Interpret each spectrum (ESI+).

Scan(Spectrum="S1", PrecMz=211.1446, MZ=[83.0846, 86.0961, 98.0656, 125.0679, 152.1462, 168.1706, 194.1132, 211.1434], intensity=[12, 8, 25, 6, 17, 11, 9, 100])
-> Tentative composition C11H19N2O2+. Elutes at 8.2 min.

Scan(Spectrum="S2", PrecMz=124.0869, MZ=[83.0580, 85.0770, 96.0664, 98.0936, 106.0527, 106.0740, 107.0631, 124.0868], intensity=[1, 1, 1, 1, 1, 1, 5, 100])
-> C6H10N3+; most likely C6H9N3 as [M+H]+. No structure assigned. Elutes at 8.4 min.

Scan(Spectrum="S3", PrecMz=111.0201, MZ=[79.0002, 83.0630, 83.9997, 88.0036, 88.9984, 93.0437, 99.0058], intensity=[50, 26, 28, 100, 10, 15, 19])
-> Tentative composition C2H8O3P+. A better scan would help confirm this. Some main peaks are unassigned, so the spectrum may be mixed. Elutes at 8.8 min.

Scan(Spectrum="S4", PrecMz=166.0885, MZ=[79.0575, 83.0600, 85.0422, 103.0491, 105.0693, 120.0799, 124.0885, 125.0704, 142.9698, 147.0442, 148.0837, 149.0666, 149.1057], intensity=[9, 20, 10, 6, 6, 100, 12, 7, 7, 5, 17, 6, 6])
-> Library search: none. No confident formula. Elutes at 8.9 min.

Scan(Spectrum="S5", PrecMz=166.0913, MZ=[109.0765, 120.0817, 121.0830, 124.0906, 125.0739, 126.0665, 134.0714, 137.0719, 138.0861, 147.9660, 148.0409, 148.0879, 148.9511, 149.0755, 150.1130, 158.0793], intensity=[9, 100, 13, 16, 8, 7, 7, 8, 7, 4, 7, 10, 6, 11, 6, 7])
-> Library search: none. No confident formula. Elutes at 8.9 min.

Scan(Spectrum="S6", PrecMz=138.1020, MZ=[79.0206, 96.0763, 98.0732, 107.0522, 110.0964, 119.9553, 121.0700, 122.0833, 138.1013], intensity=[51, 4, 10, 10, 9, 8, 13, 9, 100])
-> C7H12N3+; most likely C7H11N3 as [M+H]+. No structure assigned. Elutes at 9.0 min.

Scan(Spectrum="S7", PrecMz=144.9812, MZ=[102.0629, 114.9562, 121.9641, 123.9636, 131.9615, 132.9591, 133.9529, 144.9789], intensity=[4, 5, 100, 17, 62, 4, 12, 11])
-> Reads as inorganic or metal-containing ion. Estimated probability 0.80. Elutes at 9.2 min.

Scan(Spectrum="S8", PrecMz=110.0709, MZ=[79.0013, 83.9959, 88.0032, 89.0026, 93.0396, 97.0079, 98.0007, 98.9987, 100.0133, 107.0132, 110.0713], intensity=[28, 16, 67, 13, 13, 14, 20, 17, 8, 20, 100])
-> The ion is C5H8N3+. A better scan would help confirm this. Some main peaks are unassigned, so the spectrum may be mixed. Elutes at 9.3 min.

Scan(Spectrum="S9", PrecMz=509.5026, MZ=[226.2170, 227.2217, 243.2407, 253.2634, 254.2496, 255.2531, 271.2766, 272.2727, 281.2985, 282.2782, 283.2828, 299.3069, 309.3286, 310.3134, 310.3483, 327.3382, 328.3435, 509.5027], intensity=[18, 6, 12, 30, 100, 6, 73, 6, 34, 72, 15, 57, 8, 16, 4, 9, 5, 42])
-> Tentative composition C32H65N2O2+. A better scan would help confirm this. Elutes at 9.3 min.

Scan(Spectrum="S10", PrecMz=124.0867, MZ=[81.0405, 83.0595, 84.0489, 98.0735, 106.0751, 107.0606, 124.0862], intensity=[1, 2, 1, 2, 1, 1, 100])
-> The ion is C6H10N3+. Elutes at 9.4 min.

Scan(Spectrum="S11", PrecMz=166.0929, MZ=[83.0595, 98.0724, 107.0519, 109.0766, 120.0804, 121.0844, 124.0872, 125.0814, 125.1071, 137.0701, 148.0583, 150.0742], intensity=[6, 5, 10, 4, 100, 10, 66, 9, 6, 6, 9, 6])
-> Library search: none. No confident formula. Elutes at 9.4 min.

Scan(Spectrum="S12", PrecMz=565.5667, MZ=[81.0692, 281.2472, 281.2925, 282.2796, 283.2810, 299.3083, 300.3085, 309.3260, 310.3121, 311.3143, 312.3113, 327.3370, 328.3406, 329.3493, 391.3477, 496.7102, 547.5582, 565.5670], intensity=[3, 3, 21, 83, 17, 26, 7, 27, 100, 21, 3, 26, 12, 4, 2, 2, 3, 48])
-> The ion is C36H73N2O2+. Elutes at 9.5 min.

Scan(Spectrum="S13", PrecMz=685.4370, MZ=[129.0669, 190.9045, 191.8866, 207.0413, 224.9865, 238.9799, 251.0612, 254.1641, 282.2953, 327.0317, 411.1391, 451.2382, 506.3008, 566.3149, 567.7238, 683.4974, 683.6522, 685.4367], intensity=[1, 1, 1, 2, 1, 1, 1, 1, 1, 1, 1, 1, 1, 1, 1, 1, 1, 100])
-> Tentative composition C42H63NaO4P+. A better scan would help confirm this. Elutes at 9.5 min.

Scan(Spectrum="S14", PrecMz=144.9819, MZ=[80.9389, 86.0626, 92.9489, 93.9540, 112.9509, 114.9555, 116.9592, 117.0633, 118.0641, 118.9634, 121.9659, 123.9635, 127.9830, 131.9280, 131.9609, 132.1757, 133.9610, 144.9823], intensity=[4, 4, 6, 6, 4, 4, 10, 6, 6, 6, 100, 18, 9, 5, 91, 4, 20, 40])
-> Reads as inorganic or metal-containing ion. Estimated probability 0.80. Elutes at 9.7 min.

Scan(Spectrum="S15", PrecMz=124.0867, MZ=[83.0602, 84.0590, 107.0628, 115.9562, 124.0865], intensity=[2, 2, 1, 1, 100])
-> The ion is C6H10N3+. Elutes at 9.8 min.

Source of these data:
Source given for the study: Homo sapiens
MS platform: maXis
Study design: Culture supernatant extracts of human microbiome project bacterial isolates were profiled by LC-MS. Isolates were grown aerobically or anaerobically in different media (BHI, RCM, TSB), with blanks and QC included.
This injection: material: culture supernatant; medium: brain heart infusion broth; strain: Enterococcus faecalis R712; setting: aerobic; extract: SPE, 100% methanol elution; method: C18 reverse phase, positive ESI, maXis Impact HD
Project: HMP cultures full set
Keywords: bacteria, cultures, gut
Repository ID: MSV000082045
